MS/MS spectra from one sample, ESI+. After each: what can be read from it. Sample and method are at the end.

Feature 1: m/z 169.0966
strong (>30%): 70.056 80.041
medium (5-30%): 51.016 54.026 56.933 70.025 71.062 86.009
Best ion formula, uncertain: C8H13N2O2+. A better scan would help confirm this. Some main peaks are unassigned, so the spectrum may be mixed. Retention time: 40 s.

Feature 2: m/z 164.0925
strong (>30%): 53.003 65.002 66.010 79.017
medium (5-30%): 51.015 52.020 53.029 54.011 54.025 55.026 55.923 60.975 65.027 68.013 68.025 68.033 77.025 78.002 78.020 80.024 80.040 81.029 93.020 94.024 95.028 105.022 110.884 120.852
The ion is C7H10N5+. A better scan would help confirm this. Some main peaks are unassigned, so the spectrum may be mixed. Retention time: 41 s.

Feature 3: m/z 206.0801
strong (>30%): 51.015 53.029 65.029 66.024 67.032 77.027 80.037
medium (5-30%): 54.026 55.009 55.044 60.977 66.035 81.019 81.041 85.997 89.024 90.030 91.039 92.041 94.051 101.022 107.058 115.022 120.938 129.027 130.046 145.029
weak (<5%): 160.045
Best ion formula, uncertain: C11H12NO3+. A better scan would help confirm this. Some main peaks are unassigned, so the spectrum may be mixed. Retention time: 43 s.

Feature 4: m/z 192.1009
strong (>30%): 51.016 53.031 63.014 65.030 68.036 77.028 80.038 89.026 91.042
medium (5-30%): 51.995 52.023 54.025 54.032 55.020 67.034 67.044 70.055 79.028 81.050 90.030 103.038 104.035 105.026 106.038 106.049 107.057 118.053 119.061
The ion is C11H14NO2+. A better scan would help confirm this. Some main peaks are unassigned, so the spectrum may be mixed. Retention time: 43 s.

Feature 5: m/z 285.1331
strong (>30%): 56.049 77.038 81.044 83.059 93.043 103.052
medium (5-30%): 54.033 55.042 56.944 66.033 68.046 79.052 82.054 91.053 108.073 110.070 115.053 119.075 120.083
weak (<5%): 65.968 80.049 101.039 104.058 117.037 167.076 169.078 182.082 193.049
Mass differences fit C8H13NO5 to 82.054. Fragments with one fitting formula: 56.049 C3H6N+, 54.033 C3H4N+. Formula: undetermined. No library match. Retention time: 44 s.

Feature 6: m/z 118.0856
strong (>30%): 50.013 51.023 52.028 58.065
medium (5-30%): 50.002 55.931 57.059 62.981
The ion is C5H12NO2+. A better scan would help confirm this. Retention time: 44 s.

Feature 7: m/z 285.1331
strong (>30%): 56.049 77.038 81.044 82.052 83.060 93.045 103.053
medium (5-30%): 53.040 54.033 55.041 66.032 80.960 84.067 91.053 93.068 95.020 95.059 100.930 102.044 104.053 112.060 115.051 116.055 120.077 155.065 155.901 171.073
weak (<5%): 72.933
Fragments with one fitting formula: 56.049 C3H6N+, 54.033 C3H4N+, 53.040 C4H5+. Candidate ion formulas, none certain: C15H17N4O2+, score 0.47. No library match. Retention time: 45 s.

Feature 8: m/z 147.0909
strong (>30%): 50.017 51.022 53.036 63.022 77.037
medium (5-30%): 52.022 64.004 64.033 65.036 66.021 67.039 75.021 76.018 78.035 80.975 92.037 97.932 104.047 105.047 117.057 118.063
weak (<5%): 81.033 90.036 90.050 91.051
Ion C9H11N2+, likely [M+H]+ of C9H10N2; structure open. (p = 0.78). Retention time: 45 s.
Fragment ions: 78.035 = C5H4N+; 77.037 = C6H5+; 63.022 = C5H3+; 51.022 = C4H3+
Chance of each structure for C9H10N2 [M+H]+: Dimethylbenzimidazole, Cc1cc2nc[nH]c2cc1C 0.50; 1,3-Dimethylpyrrolo[1,2-a]pyrazine, Cc1cn2cccc2c(C)n1 0.06; 3,4-Dimethylpyrrolo[1,2-a]pyrazine, Cc1ncc2cccn2c1C 0.05; other 0.39

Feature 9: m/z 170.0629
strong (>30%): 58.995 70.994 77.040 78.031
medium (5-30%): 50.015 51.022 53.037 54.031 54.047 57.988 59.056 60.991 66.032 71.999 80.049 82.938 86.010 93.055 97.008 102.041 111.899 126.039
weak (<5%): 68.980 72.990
Best ion formula, uncertain: C8H12NOS+. (p = 0.67). Retention time: 45 s.
Fragment ions: 80.049 = C5H6N+; 77.040 = C3H9S+; 70.994 = C3H3S+; 66.032 = C4H4N+; 58.995 = C2H3S+; 53.037 = C4H5+; 51.022 = C4H3+
Chance of each structure for C8H11NOS [M+H]+: 5-(2-methylpropyl)-1,2-thiazole-3-carbaldehyde, CC(C)Cc1cc(C=O)ns1 0.11; 4-ethanimidoyl-2,5-dimethylthiophen-3-ol, CC(=N)c1c(C)sc(C)c1O 0.06; 3-(2,4-dimethyl-1,3-thiazol-5-yl)prop-2-en-1-ol, Cc1nc(C)c(C=CCO)s1 0.04; other 0.79

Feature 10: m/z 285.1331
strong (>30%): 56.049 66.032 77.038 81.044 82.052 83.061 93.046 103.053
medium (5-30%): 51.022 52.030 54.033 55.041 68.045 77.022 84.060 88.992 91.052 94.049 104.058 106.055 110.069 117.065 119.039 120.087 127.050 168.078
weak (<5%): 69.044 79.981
Fragments with one fitting formula: 83.061 C4H7N2+, 77.022 C2H5O3+, 56.049 C3H6N+, 54.033 C3H4N+. Formula: undetermined. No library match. Retention time: 45 s.

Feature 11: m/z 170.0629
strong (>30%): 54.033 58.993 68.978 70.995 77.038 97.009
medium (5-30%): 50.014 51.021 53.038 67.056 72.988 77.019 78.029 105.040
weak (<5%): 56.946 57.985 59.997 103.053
Ion C8H12NOS+, likely [M+H]+ of C8H11NOS; structure open. (p = 0.73). Retention time: 46 s.
Fragment ions: 97.009 = C5H5S+; 77.038 = C6H5+; 70.995 = C3H3S+; 68.978 = C3HS+; 54.033 = C3H4N+; 53.038 = C4H5+

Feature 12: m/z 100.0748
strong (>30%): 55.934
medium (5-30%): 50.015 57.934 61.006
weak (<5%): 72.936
Best ion formula, uncertain: C5H10NO+. Some main peaks are unassigned, so the spectrum may be mixed. Retention time: 47 s.

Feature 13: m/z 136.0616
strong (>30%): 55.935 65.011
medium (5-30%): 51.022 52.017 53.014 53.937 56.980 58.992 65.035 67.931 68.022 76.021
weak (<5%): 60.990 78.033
The ion is C5H6N5+. A better scan would help confirm this. Some main peaks are unassigned, so the spectrum may be mixed. Retention time: 48 s.

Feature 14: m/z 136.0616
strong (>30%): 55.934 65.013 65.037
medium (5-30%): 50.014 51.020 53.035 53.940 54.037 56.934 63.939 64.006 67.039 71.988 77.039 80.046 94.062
The ion is C5H6N5+. A better scan would help confirm this. Some main peaks are unassigned, so the spectrum may be mixed. Retention time: 49 s.

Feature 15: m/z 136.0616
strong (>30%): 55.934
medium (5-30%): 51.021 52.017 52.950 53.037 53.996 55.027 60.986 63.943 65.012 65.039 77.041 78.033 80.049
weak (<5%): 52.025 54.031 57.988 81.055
Best ion formula, uncertain: C5H6N5+. Some main peaks are unassigned, so the spectrum may be mixed. Retention time: 50 s.

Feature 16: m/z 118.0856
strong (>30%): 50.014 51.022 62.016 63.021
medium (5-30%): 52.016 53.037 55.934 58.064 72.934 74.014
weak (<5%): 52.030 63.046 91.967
Best ion formula, uncertain: C5H12NO2+. Class: Carboxylic acids and derivatives. (p = 0.67). Retention time: 54 s.
Fragment ions: 58.064 = C3H8N+; 53.037 = C4H5+; 51.022 = C4H3+

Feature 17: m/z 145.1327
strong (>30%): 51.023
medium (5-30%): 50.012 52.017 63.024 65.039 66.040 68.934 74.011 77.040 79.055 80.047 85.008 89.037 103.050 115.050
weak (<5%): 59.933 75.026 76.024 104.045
Best ion formula, uncertain: C7H17N2O+. This ion alone may not settle the call. (p = 0.86). Retention time: 54 s.
Fragment ions: 79.055 = C6H7+; 65.039 = C5H5+; 63.024 = C5H3+; 52.017 = C3H2N+; 51.023 = C4H3+

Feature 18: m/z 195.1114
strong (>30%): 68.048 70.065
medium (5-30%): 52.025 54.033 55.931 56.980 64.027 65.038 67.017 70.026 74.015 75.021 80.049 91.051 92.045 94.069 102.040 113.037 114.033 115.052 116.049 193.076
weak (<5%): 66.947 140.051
Tentatively O=C1C2CCCN2C(=O)C2CCCN12 or a related isomer (C10H14N2O2, [M+H]+). A better scan would help confirm this. (p = 0.57). Retention time: 56 s.
Fragment ions: 116.049 = C8H6N+; 115.052 = C9H7+; 113.037 = C9H5+; 91.051 = C2H7N2O2+; 80.049 = C5H6N+; 70.065 = C4H8N+; 68.048 = C4H6N+; 67.017 = C4H3O+; 65.038 = C5H5+; 54.033 = C3H4N+
Chance of each structure for C10H14N2O2 [M+H]+: O=C1C2CCCN2C(=O)C2CCCN12 0.57; C=CCC1NC(=O)C2CCCN2C1=O 0.04; other 0.39

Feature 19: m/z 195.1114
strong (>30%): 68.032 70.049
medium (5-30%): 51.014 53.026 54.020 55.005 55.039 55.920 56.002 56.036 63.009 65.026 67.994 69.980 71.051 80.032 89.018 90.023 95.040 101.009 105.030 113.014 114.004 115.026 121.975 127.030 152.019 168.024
Best ion formula, uncertain: C10H15N2O2+. A better scan would help confirm this. Some main peaks are unassigned, so the spectrum may be mixed. Retention time: 56 s.

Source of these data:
Organism: Antarctic bacteria
Acquired on: Agilent QTOF
Sample metadata: medium: IMA; treatment: lipopolysaccharide (LPS)
Data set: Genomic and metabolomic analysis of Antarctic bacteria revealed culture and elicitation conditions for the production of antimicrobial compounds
Tags: Metabolome, Antarctic, Bacteria
MassIVE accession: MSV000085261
